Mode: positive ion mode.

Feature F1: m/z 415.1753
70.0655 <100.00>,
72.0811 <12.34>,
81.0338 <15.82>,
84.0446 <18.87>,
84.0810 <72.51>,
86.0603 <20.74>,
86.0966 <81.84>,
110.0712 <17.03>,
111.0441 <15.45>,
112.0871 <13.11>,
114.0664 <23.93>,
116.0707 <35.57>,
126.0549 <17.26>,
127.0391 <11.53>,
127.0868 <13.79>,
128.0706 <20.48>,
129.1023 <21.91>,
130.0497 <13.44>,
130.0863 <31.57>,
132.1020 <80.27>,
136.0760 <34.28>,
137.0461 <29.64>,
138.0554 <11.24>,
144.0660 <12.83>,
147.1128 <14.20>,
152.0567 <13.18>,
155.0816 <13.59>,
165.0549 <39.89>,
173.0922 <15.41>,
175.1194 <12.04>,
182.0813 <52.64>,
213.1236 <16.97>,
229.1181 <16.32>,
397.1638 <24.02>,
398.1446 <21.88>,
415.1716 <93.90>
Tentative formulas, best first: C24H23N4O3+, score 0.34. Neutral losses: H2O to 397.1638. By mass alone: 144.0660 C6H10NO3+, 138.0554 C7H8NO2+, 130.0497 C5H8NO3+, 116.0707 C5H10NO2+, 86.0966 C5H12N+, 86.0603 C4H8NO+, 84.0810 C5H10N+, 84.0446 C4H6NO+, 72.0811 C4H10N+, 70.0655 C4H8N+. Commonly read as 86.0966 (leucine or isoleucine immonium), 84.0810 (lysine or pipecolate immonium), 84.0446 (glutamate or glutamine fragment), though other structures fit. It comes off at 0.4 min.

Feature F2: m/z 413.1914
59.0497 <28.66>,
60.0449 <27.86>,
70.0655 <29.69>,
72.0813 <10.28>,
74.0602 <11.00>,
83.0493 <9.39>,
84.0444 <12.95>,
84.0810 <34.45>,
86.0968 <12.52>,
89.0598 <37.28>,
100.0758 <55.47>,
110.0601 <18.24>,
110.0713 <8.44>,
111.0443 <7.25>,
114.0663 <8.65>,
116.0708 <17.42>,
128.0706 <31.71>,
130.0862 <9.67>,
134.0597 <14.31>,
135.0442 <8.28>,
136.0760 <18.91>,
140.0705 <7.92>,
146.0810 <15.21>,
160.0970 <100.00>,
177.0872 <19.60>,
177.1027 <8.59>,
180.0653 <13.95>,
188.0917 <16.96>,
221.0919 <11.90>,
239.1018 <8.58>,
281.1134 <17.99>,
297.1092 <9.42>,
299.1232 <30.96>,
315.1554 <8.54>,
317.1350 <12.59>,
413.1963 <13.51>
Tentative formulas, best first: C19H29N2O8+, score 0.68. Under C19H29N2O8+: fragments: 317.1350 C13H21N2O7+, 315.1554 C14H23N2O6+, 299.1232 C13H19N2O6+, 297.1092 C13H17N2O6+, 281.1134 C13H17N2O5+, 239.1018 C11H15N2O4+, 221.0919 C11H13N2O3+, 188.0917 C8H14NO4+, 180.0653 C9H10NO3+, 177.1027 C10H13N2O+, 177.0872 C6H13N2O4+, 160.0970 C7H14NO3+, 146.0810 C6H12NO3+, 140.0705 C7H10NO2+, 136.0760 C8H10NO+, 135.0442 C8H7O2+, 134.0597 C8H8NO+, 130.0862 C6H12NO2+, 128.0706 C6H10NO2+, 116.0708 C5H10NO2+, 111.0443 C6H7O2+, 110.0601 C6H8NO+, 100.0758 C5H10NO+, 89.0598 C4H9O2+, 86.0968 C5H12N+, 84.0810 C5H10N+, 84.0444 C4H6NO+, 83.0493 C5H7O+, 74.0602 C3H8NO+, 72.0813 C4H10N+, 70.0655 C4H8N+, 60.0449 C2H6NO+, 59.0497 C3H7O+. It comes off at 0.6 min.

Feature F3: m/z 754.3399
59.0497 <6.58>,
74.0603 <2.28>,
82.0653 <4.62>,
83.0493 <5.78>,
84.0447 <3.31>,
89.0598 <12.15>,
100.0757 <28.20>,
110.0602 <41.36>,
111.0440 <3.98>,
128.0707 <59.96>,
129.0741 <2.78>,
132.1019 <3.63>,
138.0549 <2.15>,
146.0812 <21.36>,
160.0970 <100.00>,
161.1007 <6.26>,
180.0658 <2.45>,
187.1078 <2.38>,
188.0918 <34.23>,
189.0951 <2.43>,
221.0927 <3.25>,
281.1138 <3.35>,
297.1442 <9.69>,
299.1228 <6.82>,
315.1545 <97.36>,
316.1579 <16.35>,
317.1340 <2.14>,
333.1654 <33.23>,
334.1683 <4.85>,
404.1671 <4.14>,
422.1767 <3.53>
By mass alone: 146.0812 C6H12NO3+, 89.0598 C4H9O2+, 59.0497 C3H7O+. It comes off at 0.5 min.

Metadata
Species: Mus musculus
Mass spectrometer: Q Exactive
Study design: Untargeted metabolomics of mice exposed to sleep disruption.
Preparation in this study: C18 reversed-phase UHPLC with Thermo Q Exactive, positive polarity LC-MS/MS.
This injection: method: C18 reversed-phase UHPLC, positive mode, Q Exactive; treatment: sleep disruption (group not specified); strain: C57BL/6N
Data set: ONR MouseStudy
